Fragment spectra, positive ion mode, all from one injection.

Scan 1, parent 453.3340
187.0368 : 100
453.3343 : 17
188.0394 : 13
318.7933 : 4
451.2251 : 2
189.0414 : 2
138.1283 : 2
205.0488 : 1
Tentative composition C28H46NaO3+. It comes off at 8.9 min.
Peak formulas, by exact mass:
- 187.0368 C9H8NaO3+
- 453.3343 C28H46NaO3+ precursor
Possible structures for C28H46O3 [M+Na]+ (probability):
- Cc1c(O)cc2c(c1C=O)OC(C)(CCCC(C)CCCC(C)CCCC(C)C)CC2: 0.11
- Cc1cc(O)c(C=O)c2c1OC(C)(CCCC(C)CCCC(C)CCCC(C)C)CC2: 0.10
- CC(=O)c1c(O)ccc2c1OC(C)(CCCC(C)CCCC(C)CCCC(C)C)CC2: 0.06
- CC(=O)c1cc2c(cc1O)OC(C)(CCCC(C)CCCC(C)CCCC(C)C)CC2: 0.04
- none of these: 0.69

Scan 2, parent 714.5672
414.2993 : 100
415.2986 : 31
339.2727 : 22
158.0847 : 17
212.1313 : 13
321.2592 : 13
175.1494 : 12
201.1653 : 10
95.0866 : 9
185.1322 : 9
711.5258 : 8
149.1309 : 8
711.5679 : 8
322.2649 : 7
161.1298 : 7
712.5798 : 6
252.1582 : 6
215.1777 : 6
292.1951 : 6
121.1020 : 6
Tentative composition C44H76NO6+. This scan alone may not settle the call. It comes off at 8.9 min.
Peak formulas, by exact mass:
- 95.0866 C7H11+
- 121.1020 C9H13+
- 175.1494 C13H19+
- 185.1322 C14H17+
- 321.2592 C24H33+
- 414.2993 C26H40NO3+

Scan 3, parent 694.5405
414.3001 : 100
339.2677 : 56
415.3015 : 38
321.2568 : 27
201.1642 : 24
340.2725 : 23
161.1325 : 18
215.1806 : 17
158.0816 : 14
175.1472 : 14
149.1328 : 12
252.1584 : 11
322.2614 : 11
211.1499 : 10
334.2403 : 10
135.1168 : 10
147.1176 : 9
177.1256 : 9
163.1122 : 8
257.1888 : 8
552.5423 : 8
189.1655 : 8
[M+H-H2O]+ of C44H73NO6; a weak lead is CCCCCC=CCC=CCCCCCCCC(=O)OC1CCC2(C)C(CCC3C2CC(O)C2(C)C(C(C)CCC(=O)NCC(=O)O)CCC32)C1 or something close to it. It comes off at 8.9 min.
Peak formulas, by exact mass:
- 135.1168 C10H15+
- 147.1176 C11H15+
- 149.1328 C11H17+
- 158.0816 C7H12NO3+
- 161.1325 C12H17+
- 163.1122 C11H15O+
- 201.1642 C15H21+
- 215.1806 C16H23+
- 321.2568 C24H33+
- 339.2677 C24H35O+
- 414.3001 C26H40NO3+
Possible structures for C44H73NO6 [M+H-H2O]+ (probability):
- CCCCCC=CCC=CCCCCCCCC(=O)OC1CCC2(C)C(CCC3C2CC(O)C2(C)C(C(C)CCC(=O)NCC(=O)O)CCC32)C1: 0.56
- none of these: 0.44

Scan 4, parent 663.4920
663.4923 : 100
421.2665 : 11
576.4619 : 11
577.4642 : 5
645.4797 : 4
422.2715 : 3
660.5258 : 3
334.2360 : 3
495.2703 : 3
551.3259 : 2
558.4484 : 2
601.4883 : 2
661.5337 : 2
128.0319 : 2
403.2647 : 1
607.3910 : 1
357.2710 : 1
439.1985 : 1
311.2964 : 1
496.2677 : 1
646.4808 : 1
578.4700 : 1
[M+Na]+ of C36H68N2O7; a weak lead is Topostin D (D640), CCCCCCCCCCCCCC(CC(=O)NCC(=O)NC(CO)C(=O)O)OC(=O)CCCCCCCCCCCC(C)C or something close to it. Likely class: Carboxylic acids and derivatives. This scan alone may not settle the call. It comes off at 9.0 min.
Peak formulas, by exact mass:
- 128.0319 C3H7NNaO3+
- 334.2360 C18H33NNaO3+
- 421.2665 C21H38N2NaO5+
- 558.4484 C33H61NNaO4+
- 645.4797 C36H66N2NaO6+
- 663.4923 C36H68N2NaO7+ precursor
Possible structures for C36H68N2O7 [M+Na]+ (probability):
- CC(C)CCCCCCCCCCCC(=O)OC(CCCCCCCCCCC(C)C)CC(=O)NCC(=O)NC(CO)C(=O)O: 0.28
- NAGlySer 15:0/16:0, CCCCCCCCCCCCCCC(=O)OC(CCCCCCCC)CCCCCCC(=O)NCC(=O)NC(CO)C(=O)O: 0.13
- Topostin D (D640), CCCCCCCCCCCCCC(CC(=O)NCC(=O)NC(CO)C(=O)O)OC(=O)CCCCCCCCCCCC(C)C: 0.10
- none of these: 0.49

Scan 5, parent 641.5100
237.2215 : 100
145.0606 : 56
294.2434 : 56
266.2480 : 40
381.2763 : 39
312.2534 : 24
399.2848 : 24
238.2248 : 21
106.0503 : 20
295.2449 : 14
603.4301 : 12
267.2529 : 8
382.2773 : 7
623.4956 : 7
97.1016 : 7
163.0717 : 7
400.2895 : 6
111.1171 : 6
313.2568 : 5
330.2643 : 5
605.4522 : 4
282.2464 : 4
Likely formula C36H68N2O7 ([M+H]+, ion C36H69N2O7+). Likely class: Carboxylic acids and derivatives. It comes off at 9.0 min.
Peak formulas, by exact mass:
- 97.1016 C7H13+
- 106.0503 C3H8NO3+
- 111.1171 C8H15+
- 145.0606 C5H9N2O3+
- 163.0717 C5H11N2O4+
- 237.2215 C16H29O+
- 266.2480 C17H32NO+
- 294.2434 C18H32NO2+
- 312.2534 C18H34NO3+
- 330.2643 C18H36NO4+
- 381.2763 C21H37N2O4+
- 399.2848 C21H39N2O5+
Possible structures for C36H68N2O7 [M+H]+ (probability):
- Topostin D (D640), CCCCCCCCCCCCCC(CC(=O)NCC(=O)NC(CO)C(=O)O)OC(=O)CCCCCCCCCCCC(C)C: 0.21
- CC(C)CCCCCCCCCCCC(=O)OC(CCCCCCCCCCC(C)C)CC(=O)NCC(=O)NC(CO)C(=O)O: 0.20
- NAGlySer 15:0/16:0, CCCCCCCCCCCCCCC(=O)OC(CCCCCCCC)CCCCCCC(=O)NCC(=O)NC(CO)C(=O)O: 0.13
- none of these: 0.46

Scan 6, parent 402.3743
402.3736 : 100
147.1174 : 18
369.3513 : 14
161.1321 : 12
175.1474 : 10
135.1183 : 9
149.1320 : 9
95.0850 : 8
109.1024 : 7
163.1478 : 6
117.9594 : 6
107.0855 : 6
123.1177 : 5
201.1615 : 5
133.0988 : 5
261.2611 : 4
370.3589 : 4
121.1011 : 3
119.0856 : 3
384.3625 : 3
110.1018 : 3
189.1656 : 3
Likely formula C27H47NO ([M+H]+, ion C27H48NO+). It comes off at 9.1 min.

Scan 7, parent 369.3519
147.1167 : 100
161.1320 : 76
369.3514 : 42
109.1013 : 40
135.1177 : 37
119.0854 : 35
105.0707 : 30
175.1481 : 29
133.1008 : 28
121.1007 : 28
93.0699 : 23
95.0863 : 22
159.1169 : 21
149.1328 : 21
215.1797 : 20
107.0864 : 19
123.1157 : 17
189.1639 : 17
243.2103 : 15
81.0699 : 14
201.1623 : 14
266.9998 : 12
[M+H-H2O]+ of C27H46O; best candidate, uncertain: Cholesterol, CC(C)CCCC(C)C1CCC2C3CC=C4CC(O)CCC4(C)C3CCC12C. Likely class: Steroids and steroid derivatives. It comes off at 9.3 min.
Peak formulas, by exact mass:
- 81.0699 C6H9+
- 93.0699 C7H9+
- 95.0863 C7H11+
- 105.0707 C8H9+
- 107.0864 C8H11+
- 109.1013 C8H13+
- 119.0854 C9H11+
- 121.1007 C9H13+
- 133.1008 C10H13+
- 135.1177 C10H15+
- 147.1167 C11H15+
- 149.1328 C11H17+
- 159.1169 C12H15+
- 161.1320 C12H17+
- 175.1481 C13H19+
- 189.1639 C14H21+
- 215.1797 C16H23+
- 243.2103 C18H27+
- 369.3514 C27H45+ precursor
Possible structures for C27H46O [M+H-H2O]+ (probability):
- Cholesterol, CC(C)CCCC(C)C1CCC2C3CC=C4CC(O)CCC4(C)C3CCC12C: 0.58
- none of these: 0.42

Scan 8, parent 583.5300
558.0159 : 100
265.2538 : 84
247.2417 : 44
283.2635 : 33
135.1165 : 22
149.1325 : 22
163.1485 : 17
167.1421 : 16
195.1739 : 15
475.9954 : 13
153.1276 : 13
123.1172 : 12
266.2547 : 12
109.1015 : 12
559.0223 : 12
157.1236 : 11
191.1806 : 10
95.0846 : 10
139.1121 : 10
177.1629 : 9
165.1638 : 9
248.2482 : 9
Likely formula C36H70O5 ([M+H]+, ion C36H71O5+). It comes off at 9.3 min.
Peak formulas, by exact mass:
- 109.1015 C8H13+
- 123.1172 C9H15+
- 135.1165 C10H15+
- 139.1121 C9H15O+
- 149.1325 C11H17+
- 153.1276 C10H17O+
- 163.1485 C12H19+
- 165.1638 C12H21+
- 191.1806 C14H23+
- 195.1739 C13H23O+
- 247.2417 C18H31+
- 265.2538 C18H33O+
- 283.2635 C18H35O2+
Possible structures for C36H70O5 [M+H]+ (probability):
- 12-(12-hydroxyoctadecanoyloxy)octadecanoic acid, CCCCCCC(O)CCCCCCCCCCC(=O)OC(CCCCCC)CCCCCCCCCCC(=O)O: 0.16
- 12-(7-hydroxyoctadecanoyloxy)octadecanoic acid, CCCCCCCCCCCC(O)CCCCCC(=O)OC(CCCCCC)CCCCCCCCCCC(=O)O: 0.05
- 8-hydroxyoctadecanoyl 8-hydroxyoctadecanoate, CCCCCCCCCCC(O)CCCCCCC(=O)OC(=O)CCCCCCC(O)CCCCCCCCCC: 0.03
- none of these: 0.76

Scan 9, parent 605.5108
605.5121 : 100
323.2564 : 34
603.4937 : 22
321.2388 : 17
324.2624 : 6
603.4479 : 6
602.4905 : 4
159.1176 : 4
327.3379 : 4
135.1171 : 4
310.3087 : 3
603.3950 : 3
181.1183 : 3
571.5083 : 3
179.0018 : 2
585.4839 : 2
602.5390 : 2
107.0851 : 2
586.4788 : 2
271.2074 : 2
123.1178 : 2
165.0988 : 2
Composition C36H70NaO5+; not identified further. This ion alone may not settle the call. It comes off at 9.3 min.

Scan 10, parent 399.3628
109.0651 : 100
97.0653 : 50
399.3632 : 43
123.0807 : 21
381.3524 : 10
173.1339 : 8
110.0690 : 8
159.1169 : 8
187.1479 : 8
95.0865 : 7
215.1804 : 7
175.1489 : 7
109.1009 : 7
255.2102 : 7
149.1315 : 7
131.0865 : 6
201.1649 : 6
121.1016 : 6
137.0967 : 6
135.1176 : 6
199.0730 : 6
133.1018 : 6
[M+H]+ of C28H46O; best candidate, uncertain: campest-4-en-3-one, CC(C)C(C)CCC(C)C1CCC2C3CCC4=CC(=O)CCC4(C)C3CCC12C. Likely class: Steroids and steroid derivatives. It comes off at 9.3 min.
Peak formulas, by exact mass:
- 95.0865 C7H11+
- 97.0653 C6H9O+
- 109.0651 C7H9O+
- 109.1009 C8H13+
- 121.1016 C9H13+
- 123.0807 C8H11O+
- 131.0865 C10H11+
- 133.1018 C10H13+
- 135.1176 C10H15+
- 137.0967 C9H13O+
- 159.1169 C12H15+
- 175.1489 C13H19+
- 187.1479 C14H19+
- 201.1649 C15H21+
- 215.1804 C16H23+
- 255.2102 C19H27+
- 381.3524 C28H45+
- 399.3632 C28H47O+ precursor
Possible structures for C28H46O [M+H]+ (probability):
- campest-4-en-3-one, CC(C)C(C)CCC(C)C1CCC2C3CCC4=CC(=O)CCC4(C)C3CCC12C: 0.68
- CCC(C)CCCC(C)C1CCC2C3CCC4=CC(=O)CCC4(C)C3CCC12C: 0.03
- none of these: 0.29

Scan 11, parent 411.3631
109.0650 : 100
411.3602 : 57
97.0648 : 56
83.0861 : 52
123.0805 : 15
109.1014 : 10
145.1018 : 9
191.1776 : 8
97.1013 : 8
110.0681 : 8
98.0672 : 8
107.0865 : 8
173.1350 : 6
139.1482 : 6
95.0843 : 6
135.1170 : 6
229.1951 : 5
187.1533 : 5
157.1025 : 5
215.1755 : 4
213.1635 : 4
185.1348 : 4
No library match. Formula candidates: C29H47O+ 0.70. Assuming C29H47O+: fragments: 229.1951 C17H25+, 213.1635 C16H21+, 145.1018 C11H13+, 139.1482 C10H19+, 135.1170 C10H15+, 123.0805 C8H11O+, 109.1014 C8H13+, 109.0650 C7H9O+, 107.0865 C8H11+, 97.1013 C7H13+, 97.0648 C6H9O+, 83.0861 C6H11+. It comes off at 9.4 min.

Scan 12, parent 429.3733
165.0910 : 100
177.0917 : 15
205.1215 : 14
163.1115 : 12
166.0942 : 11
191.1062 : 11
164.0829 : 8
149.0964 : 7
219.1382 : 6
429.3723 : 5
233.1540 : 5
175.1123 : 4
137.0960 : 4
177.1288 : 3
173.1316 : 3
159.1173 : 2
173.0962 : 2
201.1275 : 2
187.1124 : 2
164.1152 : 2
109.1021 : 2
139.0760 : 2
Likely formula C29H48O2 ([M+H]+, ion C29H49O2+). It comes off at 9.4 min.
Peak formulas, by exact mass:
- 149.0964 C10H13O+
- 163.1115 C11H15O+
- 165.0910 C10H13O2+
- 175.1123 C12H15O+
- 177.0917 C11H13O2+
- 191.1062 C12H15O2+
- 219.1382 C14H19O2+
- 233.1540 C15H21O2+
- 429.3723 C29H49O2+ precursor
Possible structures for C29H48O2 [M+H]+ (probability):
- C=C(C)CCCC(C)CCCC(C)CCCC1(C)CCc2c(C)c(O)c(C)c(C)c2O1: 0.30
- C=C(C)C(CCC(C)CCCC(C)C)CCC1(C)CCc2c(C)c(O)c(C)c(C)c2O1: 0.03
- none of these: 0.67

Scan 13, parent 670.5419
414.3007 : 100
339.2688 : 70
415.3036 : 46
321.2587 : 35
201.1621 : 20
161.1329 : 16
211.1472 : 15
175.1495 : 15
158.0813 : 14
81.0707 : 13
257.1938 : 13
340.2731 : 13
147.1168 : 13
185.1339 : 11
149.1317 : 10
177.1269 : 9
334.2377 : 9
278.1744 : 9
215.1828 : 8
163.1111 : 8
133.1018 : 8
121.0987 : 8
[M+H-H2O]+ of C42H73NO6; a weak lead is CCCCCCCCCCCCCCCC(=O)OC1CCC2(C)C(CCC3C2CC(O)C2(C)C(C(C)CCC(=O)NCC(=O)O)CCC32)C1 or something close to it. It comes off at 9.4 min.
Peak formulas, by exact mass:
- 81.0707 C6H9+
- 133.1018 C10H13+
- 147.1168 C11H15+
- 158.0813 C7H12NO3+
- 161.1329 C12H17+
- 163.1111 C11H15O+
- 177.1269 C12H17O+
- 278.1744 C16H24NO3+
- 321.2587 C24H33+
- 334.2377 C20H32NO3+
- 339.2688 C24H35O+
- 414.3007 C26H40NO3+
Possible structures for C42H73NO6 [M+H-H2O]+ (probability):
- CCCCCCCCCCCCCCCC(=O)OC1CCC2(C)C(CCC3C2CC(O)C2(C)C(C(C)CCC(=O)NCC(=O)O)CCC32)C1: 0.52
- none of these: 0.48

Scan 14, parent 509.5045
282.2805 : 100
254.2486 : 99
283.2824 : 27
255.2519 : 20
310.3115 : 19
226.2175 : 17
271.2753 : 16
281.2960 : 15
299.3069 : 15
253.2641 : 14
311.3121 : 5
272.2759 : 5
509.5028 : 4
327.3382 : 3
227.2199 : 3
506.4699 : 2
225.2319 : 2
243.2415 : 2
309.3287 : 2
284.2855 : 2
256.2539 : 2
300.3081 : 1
[M+H]+ of C32H64N2O2; a weak lead is N-[2-(tetradecanoylamino)ethyl]hexadecanamide, CCCCCCCCCCCCCCCC(=O)NCCNC(=O)CCCCCCCCCCCCC or something close to it. Likely class: Fatty Acyls. It comes off at 9.4 min.
Peak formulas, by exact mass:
- 226.2175 C14H28NO+
- 253.2641 C16H33N2+
- 254.2486 C16H32NO+
- 271.2753 C16H35N2O+
- 281.2960 C18H37N2+
- 282.2805 C18H36NO+
- 299.3069 C18H39N2O+
- 310.3115 C20H40NO+
- 509.5028 C32H65N2O2+ precursor
Possible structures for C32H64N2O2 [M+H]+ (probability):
- N-[2-(tetradecanoylamino)ethyl]hexadecanamide, CCCCCCCCCCCCCCCC(=O)NCCNC(=O)CCCCCCCCCCCCC: 0.50
- none of these: 0.50

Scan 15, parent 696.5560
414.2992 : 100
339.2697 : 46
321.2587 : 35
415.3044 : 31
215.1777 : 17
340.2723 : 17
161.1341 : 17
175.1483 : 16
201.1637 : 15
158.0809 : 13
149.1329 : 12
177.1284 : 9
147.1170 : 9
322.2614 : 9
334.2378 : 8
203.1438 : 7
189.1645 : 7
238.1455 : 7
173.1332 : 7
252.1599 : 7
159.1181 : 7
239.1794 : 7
Tentative composition C44H74NO5+. It comes off at 9.4 min.
Peak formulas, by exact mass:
- 147.1170 C11H15+
- 149.1329 C11H17+
- 158.0809 C7H12NO3+
- 173.1332 C13H17+
- 175.1483 C13H19+
- 177.1284 C12H17O+
- 189.1645 C14H21+
- 201.1637 C15H21+
- 203.1438 C14H19O+
- 239.1794 C18H23+
- 252.1599 C14H22NO3+
- 321.2587 C24H33+
- 334.2378 C20H32NO3+
- 339.2697 C24H35O+
- 414.2992 C26H40NO3+

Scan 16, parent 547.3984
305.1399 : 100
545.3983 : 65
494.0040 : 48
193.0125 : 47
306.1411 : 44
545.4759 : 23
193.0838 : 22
Composition C33H55O6+; not identified further. This scan alone may not settle the call. It comes off at 9.6 min.

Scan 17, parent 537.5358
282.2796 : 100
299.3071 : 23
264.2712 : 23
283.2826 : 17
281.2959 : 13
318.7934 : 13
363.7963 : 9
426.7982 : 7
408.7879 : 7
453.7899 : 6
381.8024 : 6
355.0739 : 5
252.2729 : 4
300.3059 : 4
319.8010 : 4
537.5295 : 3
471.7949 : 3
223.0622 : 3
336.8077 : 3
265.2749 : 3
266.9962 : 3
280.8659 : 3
[M+H]+ of C34H68N2O2; a weak lead is N-[2-(hexadecanoylamino)ethyl]hexadecanamide, CCCCCCCCCCCCCCCC(=O)NCCNC(=O)CCCCCCCCCCCCCCC or something close to it. It comes off at 9.7 min.
Peak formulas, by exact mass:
- 281.2959 C18H37N2+
- 282.2796 C18H36NO+
- 299.3071 C18H39N2O+
Possible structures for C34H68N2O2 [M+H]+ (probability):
- N-[2-(hexadecanoylamino)ethyl]hexadecanamide, CCCCCCCCCCCCCCCC(=O)NCCNC(=O)CCCCCCCCCCCCCCC: 0.63
- none of these: 0.37

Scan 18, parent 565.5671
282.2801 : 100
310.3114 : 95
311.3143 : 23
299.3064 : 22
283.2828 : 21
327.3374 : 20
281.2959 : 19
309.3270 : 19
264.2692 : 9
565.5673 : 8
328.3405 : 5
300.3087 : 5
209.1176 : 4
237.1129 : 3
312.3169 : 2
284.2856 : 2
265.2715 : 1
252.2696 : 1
[M+H]+ of C36H72N2O2; probably N-[2-(hexadecanoylamino)ethyl]octadecanamide, CCCCCCCCCCCCCCCCCC(=O)NCCNC(=O)CCCCCCCCCCCCCCC or a near isomer. It comes off at 9.7 min.
Peak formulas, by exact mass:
- 264.2692 C18H34N+
- 281.2959 C18H37N2+
- 282.2801 C18H36NO+
- 299.3064 C18H39N2O+
- 309.3270 C20H41N2+
- 310.3114 C20H40NO+
- 327.3374 C20H43N2O+
- 565.5673 C36H73N2O2+ precursor
Possible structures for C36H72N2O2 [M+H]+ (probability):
- N-[2-(hexadecanoylamino)ethyl]octadecanamide, CCCCCCCCCCCCCCCCCC(=O)NCCNC(=O)CCCCCCCCCCCCCCC: 0.73
- none of these: 0.27

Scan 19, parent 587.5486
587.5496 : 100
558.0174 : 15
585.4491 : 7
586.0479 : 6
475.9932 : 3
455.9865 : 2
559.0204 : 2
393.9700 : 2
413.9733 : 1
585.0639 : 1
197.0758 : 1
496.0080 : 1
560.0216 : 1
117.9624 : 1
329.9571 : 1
Tentative composition C38H71N2O2+. This ion alone may not settle the call. It comes off at 9.8 min.

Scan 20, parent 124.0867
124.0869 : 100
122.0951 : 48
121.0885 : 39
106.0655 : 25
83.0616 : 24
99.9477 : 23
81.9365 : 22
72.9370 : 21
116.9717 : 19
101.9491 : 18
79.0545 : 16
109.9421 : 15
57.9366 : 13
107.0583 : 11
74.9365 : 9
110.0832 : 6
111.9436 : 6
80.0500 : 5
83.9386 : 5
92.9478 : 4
Composition C6H10N3+; not identified further. This scan alone may not settle the call. Much of the strong signal is not assigned to this ion. It comes off at 10.0 min.
